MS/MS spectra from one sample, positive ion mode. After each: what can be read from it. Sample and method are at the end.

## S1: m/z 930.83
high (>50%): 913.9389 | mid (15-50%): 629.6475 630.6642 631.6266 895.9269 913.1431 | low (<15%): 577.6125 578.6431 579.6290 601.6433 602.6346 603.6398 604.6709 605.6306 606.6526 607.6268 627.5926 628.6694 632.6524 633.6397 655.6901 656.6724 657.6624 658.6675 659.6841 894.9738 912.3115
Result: Tentative composition C59H110NO6+. What was isolated is the M+2 isotope of that ion. RT = 72.3 min

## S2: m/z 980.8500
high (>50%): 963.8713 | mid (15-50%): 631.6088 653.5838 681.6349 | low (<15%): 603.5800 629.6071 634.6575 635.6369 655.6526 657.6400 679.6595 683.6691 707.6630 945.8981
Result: Tentative composition C63H112NO6+. What was isolated is the M+2 isotope of that ion. RT = 72.5 min

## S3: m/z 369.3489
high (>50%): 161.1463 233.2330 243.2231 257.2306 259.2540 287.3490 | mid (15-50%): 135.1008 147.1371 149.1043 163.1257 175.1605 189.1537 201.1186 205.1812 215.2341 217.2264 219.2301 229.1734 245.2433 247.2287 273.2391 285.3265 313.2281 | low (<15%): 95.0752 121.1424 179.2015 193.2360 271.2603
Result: Small ions: 147.1371 C8H19O2+, 135.1008 C6H15O3+. RT = 72.6 min

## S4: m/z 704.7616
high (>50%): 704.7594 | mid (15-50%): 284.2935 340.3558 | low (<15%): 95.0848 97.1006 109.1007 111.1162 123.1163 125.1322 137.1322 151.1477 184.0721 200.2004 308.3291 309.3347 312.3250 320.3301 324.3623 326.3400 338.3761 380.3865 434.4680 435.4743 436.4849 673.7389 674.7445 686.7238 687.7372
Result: Small ions: 151.1477 C11H19+, 137.1322 C10H17+, 125.1322 C9H17+, 123.1163 C9H15+, 111.1162 C8H15+, 109.1007 C8H13+, 97.1006 C7H13+, 95.0848 C7H11+. RT = 72.6 min

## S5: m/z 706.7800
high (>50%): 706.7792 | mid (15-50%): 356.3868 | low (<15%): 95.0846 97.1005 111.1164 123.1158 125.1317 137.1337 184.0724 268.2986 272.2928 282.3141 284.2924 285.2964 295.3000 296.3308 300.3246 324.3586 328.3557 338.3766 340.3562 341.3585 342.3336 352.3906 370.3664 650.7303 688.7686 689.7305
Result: Small ions: 125.1317 C9H17+, 123.1158 C9H15+, 111.1164 C8H15+, 97.1005 C7H13+, 95.0846 C7H11+. RT = 72.6 min

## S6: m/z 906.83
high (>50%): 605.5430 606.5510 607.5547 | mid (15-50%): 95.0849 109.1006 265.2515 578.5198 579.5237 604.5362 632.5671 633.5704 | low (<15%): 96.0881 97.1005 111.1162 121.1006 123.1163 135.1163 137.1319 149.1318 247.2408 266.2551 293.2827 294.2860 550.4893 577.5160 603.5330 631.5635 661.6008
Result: Small ions: 149.1318 C11H17+, 135.1163 C10H15+, 123.1163 C9H15+, 121.1006 C9H13+, 111.1162 C8H15+, 109.1006 C8H13+, 97.1005 C7H13+, 95.0849 C7H11+. RT = 72.7 min

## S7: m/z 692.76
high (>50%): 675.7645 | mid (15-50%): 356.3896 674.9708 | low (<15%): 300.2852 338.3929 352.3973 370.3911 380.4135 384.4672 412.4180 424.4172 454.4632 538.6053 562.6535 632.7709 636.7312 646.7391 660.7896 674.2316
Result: Likely inorganic or metal-containing ion. A better scan would help confirm this. RT = 73.0 min

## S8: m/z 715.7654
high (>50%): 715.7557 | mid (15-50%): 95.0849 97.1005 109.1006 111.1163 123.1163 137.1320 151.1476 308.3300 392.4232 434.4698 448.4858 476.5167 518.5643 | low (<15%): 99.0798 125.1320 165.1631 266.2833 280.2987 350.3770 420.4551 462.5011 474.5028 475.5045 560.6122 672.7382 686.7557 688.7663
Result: Small ions: 165.1631 C12H21+, 151.1476 C11H19+, 137.1320 C10H17+, 125.1320 C9H17+, 123.1163 C9H15+, 111.1163 C8H15+, 109.1006 C8H13+, 97.1005 C7H13+, 95.0849 C7H11+. RT = 73.0 min

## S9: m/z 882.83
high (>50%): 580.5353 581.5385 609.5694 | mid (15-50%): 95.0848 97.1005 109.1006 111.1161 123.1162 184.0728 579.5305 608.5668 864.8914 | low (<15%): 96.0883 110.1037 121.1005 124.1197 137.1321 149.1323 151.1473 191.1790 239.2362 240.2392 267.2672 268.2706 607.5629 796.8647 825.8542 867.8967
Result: Small ions: 151.1473 C11H19+, 149.1323 C11H17+, 137.1321 C10H17+, 123.1162 C9H15+, 121.1005 C9H13+, 111.1161 C8H15+, 109.1006 C8H13+, 97.1005 C7H13+, 95.0848 C7H11+. RT = 73.5 min

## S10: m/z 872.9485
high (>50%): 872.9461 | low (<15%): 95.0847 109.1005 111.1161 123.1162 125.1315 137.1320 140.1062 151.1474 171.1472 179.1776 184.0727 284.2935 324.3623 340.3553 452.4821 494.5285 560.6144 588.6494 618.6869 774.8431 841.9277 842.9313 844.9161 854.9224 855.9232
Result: Small ions: 151.1474 C11H19+, 137.1320 C10H17+, 125.1315 C9H17+, 123.1162 C9H15+, 111.1161 C8H15+, 109.1005 C8H13+, 95.0847 C7H11+. RT = 75.0 min

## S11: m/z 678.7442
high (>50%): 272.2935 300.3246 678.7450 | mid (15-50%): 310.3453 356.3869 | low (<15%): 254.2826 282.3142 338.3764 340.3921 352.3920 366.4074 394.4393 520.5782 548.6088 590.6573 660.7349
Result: Not annotated. RT = 75.6 min

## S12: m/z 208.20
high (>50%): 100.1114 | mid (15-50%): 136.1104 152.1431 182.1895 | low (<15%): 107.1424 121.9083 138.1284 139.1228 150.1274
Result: Not annotated. RT = 78.8 min

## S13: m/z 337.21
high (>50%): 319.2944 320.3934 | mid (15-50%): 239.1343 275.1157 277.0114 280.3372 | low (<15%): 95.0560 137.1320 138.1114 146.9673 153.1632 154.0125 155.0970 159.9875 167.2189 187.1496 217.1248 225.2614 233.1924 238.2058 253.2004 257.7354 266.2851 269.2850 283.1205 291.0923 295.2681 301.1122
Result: Small ions: 154.0125 C6H4NO4+, 153.1632 C11H21+. RT = 80.1 min

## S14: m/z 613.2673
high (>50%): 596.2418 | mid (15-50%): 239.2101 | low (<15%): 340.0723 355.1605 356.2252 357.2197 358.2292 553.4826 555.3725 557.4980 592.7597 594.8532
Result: Unknown. RT = 80.4 min

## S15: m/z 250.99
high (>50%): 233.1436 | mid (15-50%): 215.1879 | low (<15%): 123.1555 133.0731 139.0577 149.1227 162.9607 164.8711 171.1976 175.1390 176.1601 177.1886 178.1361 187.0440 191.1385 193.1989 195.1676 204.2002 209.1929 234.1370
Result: Likely inorganic or metal-containing ion. A better scan would help confirm this. RT = 83.1 min

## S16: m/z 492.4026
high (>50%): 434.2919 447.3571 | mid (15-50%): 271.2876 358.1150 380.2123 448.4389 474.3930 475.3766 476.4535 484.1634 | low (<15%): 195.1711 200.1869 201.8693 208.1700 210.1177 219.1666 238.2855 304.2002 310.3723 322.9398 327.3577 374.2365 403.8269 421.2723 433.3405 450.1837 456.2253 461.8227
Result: No confident match or formula. RT = 84.1 min

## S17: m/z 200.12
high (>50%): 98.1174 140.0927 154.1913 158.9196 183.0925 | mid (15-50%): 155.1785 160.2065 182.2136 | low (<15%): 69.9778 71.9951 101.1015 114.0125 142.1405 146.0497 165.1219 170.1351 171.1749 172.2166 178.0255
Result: Not annotated. RT = 84.7 min

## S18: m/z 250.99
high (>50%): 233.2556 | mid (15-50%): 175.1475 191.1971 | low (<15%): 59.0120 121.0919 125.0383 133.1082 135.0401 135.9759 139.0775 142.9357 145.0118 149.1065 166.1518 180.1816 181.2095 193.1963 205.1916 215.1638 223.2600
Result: Likely inorganic or metal-containing ion. A better scan would help confirm this. RT = 85.1 min

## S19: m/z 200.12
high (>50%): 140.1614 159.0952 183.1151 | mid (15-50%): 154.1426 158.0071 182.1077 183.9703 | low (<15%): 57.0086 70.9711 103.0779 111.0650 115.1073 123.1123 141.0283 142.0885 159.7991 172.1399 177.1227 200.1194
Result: No annotation. RT = 89.0 min

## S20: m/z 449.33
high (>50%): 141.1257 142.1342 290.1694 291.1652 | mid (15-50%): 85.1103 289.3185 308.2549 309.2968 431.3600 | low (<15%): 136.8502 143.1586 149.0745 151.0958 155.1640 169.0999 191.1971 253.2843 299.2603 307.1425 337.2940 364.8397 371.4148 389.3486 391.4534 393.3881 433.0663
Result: Not annotated. RT = 89.0 min

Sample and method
Organism: Homo sapiens
Acquired on: LTQ Orbitrap Velos
Study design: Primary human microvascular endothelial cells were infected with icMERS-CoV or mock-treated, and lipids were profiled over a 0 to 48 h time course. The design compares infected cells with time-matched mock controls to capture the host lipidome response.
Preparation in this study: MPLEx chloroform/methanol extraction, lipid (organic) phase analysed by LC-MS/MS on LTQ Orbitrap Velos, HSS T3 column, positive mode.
Extract: MPLEx chloroform phase (lipids)
Method: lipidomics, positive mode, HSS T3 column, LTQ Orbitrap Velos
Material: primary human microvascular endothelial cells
Time: 48 h
Treatment: icMERS-CoV infection
Study: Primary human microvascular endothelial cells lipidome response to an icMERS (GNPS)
